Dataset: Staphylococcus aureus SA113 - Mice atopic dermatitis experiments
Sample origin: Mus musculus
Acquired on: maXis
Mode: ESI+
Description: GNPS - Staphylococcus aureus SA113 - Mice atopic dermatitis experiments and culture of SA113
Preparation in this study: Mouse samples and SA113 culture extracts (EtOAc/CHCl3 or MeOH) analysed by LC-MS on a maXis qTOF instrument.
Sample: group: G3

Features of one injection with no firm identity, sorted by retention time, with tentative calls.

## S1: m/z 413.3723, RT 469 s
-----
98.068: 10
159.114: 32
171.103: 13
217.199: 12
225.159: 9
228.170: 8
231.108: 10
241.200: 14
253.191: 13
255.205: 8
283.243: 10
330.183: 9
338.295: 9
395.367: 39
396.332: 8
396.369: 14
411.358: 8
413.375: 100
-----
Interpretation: Ion formula C29H49O+; adduct and structure open. This scan alone may not settle the call.

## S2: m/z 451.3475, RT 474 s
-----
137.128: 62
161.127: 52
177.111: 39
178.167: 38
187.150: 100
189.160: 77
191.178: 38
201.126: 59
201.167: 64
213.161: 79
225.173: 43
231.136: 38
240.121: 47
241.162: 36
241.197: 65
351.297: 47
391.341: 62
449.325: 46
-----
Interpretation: No confident formula. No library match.

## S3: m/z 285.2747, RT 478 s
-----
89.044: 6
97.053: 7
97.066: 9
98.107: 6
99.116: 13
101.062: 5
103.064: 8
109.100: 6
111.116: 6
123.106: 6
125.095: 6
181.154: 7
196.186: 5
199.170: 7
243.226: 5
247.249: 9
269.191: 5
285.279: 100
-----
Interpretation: Tentative composition C18H37O2+. This scan alone may not settle the call.

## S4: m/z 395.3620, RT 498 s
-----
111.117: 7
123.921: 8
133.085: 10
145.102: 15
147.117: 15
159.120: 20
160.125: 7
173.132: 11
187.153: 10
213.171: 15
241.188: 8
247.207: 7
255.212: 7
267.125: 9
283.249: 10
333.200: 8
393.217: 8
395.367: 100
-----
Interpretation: By mass alone: 145.102 C11H13+, 111.117 C8H15+. No confident formula. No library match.
